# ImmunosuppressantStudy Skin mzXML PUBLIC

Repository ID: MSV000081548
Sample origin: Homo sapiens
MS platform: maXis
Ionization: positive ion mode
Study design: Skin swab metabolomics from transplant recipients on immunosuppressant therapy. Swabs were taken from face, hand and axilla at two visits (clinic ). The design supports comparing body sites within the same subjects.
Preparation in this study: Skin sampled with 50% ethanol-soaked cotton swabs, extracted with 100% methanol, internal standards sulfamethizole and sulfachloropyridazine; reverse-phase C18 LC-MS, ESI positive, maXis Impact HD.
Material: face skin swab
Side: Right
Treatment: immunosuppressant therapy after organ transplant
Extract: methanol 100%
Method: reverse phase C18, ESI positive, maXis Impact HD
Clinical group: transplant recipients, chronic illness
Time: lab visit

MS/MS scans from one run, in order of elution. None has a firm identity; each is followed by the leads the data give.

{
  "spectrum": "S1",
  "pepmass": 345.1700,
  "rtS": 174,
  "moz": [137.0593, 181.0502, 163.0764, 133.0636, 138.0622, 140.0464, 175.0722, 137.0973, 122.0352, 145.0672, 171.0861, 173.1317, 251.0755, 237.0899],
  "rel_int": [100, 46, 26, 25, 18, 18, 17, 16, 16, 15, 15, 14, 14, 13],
  "label": ["C8H9O2+", "C9H9O4+ (loss of C11H16O)", "C10H11O2+ (loss of C10H14O3)", "", "", "C7H8O3+•", "", "", "C7H6O2+•", "", "", "C13H17+ (loss of C7H8O5)", "", ""]
}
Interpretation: Likely formula C20H24O5 ([M+H]+, ion C20H25O5+).
Structure candidates, most likely first: 3,4-Divanillyltetrahydrofuran, COc1cc(CC2COCC2Cc2ccc(O)c(OC)c2)ccc1O as [M+H]+ 0.07; Secoisolariciresinol, COc1cc(CC(CO)C(CO)Cc2ccc(O)c(OC)c2)ccc1O as [M+H-H2O]+ 0.07; none of these 0.86

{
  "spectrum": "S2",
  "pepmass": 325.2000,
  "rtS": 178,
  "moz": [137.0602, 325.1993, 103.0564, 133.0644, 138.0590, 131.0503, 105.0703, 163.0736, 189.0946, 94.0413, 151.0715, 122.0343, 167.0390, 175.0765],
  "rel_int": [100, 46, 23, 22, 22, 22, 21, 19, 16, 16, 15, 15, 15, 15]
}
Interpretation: Tentative composition C18H29O5+. This scan alone may not settle the call.

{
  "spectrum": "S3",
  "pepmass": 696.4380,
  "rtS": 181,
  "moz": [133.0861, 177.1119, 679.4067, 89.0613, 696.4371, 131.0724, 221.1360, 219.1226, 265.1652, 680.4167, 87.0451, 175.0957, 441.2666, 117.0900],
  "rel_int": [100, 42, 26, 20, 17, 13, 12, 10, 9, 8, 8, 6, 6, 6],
  "label": ["", "", "", "", "precursor", "", "", "C10H19O5+", "C12H25O6+ from *CCOCCOCCOCCOCCOCCO", "", "C4H7O2+", "C8H15O4+", "", "C6H13O2+"]
}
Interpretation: [M+NH4]+ of C30H62O16, probably HO-PEG15-OH, OCCOCCOCCOCCOCCOCCOCCOCCOCCOCCOCCOCCOCCOCCOCCO. Class: Organooxygen compounds.
Structure candidates for C30H62O16 [M+NH4]+, most likely first: HO-PEG15-OH, OCCOCCOCCOCCOCCOCCOCCOCCOCCOCCOCCOCCOCCOCCOCCO 0.72; none of these 0.28

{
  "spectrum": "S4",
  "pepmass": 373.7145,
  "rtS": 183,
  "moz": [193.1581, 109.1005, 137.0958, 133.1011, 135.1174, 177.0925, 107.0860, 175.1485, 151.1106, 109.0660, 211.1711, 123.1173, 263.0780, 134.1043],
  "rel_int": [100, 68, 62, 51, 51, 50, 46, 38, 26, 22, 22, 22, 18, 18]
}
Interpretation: Fragments with one fitting formula: 135.1174 C10H15+, 123.1173 C9H15+, 109.1005 C8H13+, 107.0860 C8H11+.

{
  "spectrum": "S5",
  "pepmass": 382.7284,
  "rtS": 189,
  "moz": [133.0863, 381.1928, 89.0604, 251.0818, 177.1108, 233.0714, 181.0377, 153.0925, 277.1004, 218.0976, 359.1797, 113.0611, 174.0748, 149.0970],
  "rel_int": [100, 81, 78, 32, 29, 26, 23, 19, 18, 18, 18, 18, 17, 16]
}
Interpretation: Fragments with one fitting formula: 149.0970 C10H13O+, 89.0604 C4H9O2+. Often a marker: 89.0604 (polyethylene glycol unit); isomers are possible.

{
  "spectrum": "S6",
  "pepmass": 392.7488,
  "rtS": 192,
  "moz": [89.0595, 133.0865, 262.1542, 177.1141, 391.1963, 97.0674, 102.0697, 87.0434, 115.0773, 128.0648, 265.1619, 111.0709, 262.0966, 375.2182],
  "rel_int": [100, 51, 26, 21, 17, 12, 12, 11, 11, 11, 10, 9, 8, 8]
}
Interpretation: Fragments with one fitting formula: 89.0595 C4H9O2+, 87.0434 C4H7O2+. Often a marker: 89.0595 (polyethylene glycol unit); isomers are possible.

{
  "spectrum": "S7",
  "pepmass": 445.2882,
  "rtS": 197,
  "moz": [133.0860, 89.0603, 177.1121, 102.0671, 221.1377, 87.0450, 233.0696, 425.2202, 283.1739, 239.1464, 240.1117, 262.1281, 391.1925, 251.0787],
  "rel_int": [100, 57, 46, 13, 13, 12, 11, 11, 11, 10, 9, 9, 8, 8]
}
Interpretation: Fragments with one fitting formula: 89.0603 C4H9O2+, 87.0450 C4H7O2+. Often a marker: 89.0603 (polyethylene glycol unit); isomers are possible.

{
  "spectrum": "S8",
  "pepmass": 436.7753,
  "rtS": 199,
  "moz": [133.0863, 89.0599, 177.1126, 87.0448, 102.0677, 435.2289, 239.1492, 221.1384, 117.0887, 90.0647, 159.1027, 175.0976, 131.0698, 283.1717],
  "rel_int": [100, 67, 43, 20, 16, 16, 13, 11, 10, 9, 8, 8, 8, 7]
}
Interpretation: Fragments with one fitting formula: 159.1027 C8H15O3+, 89.0599 C4H9O2+, 87.0448 C4H7O2+. Often a marker: 89.0599 (polyethylene glycol unit); isomers are possible.

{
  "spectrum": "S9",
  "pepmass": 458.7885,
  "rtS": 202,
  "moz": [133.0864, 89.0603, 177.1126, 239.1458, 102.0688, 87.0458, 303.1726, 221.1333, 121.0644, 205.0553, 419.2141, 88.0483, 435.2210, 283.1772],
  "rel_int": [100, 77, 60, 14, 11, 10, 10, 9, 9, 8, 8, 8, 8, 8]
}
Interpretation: Fragments with one fitting formula: 89.0603 C4H9O2+. Often a marker: 89.0603 (polyethylene glycol unit); isomers are possible.

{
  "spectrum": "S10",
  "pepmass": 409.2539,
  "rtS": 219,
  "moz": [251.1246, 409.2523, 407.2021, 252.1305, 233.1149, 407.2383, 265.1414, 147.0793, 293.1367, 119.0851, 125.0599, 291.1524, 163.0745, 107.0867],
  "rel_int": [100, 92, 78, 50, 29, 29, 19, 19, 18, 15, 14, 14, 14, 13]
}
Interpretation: Fragments with one fitting formula: 119.0851 C9H11+.

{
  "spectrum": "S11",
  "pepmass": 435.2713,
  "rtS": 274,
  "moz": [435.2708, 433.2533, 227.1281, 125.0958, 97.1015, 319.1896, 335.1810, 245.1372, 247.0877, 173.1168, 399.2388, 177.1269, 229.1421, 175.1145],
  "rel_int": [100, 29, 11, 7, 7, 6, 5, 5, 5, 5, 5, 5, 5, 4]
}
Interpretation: Fragments with one fitting formula: 97.1015 C7H13+.

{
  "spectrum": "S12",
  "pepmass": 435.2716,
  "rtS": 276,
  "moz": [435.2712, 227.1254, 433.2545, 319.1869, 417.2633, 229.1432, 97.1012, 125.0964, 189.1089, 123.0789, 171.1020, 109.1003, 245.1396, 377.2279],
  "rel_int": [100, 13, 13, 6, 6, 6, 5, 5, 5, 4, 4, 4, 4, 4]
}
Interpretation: Mass differences fit H2O to 417.2633. Fragments with one fitting formula: 171.1020 C9H15O3+, 97.1012 C7H13+.

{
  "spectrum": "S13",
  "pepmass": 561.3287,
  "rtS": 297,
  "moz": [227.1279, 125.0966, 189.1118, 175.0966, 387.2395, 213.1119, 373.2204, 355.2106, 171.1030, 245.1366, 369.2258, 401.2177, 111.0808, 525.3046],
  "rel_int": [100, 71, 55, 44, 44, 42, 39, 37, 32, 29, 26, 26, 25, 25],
  "label": ["C12H19O4+", "C8H13O+", "C9H17O4+", "C8H15O4+", "C20H35O7+ (loss of C8H14O4)", "C11H17O4+", "C19H33O7+ (loss of C9H16O4)", "C19H31O6+", "", "", "C20H33O6+ (loss of C8H16O5)", "C20H33O8+ (loss of C8H16O3)", "C7H11O+", "C28H45O9+ (loss of 2 H2O)"]
}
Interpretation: Tentative composition C28H49O11+.

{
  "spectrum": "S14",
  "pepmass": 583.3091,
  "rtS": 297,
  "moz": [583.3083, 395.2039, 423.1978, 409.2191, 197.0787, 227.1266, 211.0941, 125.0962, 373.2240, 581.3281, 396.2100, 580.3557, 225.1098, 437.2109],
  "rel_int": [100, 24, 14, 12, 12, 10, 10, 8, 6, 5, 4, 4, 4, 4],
  "label": ["precursor", "C19H32NaO7+ (loss of C9H16O4)", "C20H32NaO8+ (loss of C8H16O3)", "C20H34NaO7+ (loss of C8H14O4)", "C8H14NaO4+", "", "C9H16NaO4+", "C8H13O+", "C19H33O7+", "", "", "", "C10H18NaO4+", ""]
}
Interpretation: Tentative composition C28H48NaO11+.

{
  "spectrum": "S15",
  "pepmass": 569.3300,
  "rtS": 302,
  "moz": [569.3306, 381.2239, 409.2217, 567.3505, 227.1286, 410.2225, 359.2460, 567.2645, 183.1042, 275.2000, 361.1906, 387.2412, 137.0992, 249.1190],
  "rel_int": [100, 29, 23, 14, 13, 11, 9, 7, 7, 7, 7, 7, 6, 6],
  "label": ["precursor", "C19H34NaO6+ (loss of C9H16O4)", "C20H34NaO7+ (loss of C8H16O3)", "", "C12H19O4+", "", "", "", "", "", "", "", "", ""]
}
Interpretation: Likely formula C28H50O10 ([M+Na]+, ion C28H50NaO10+). Another ion of the same compound would help confirm this.
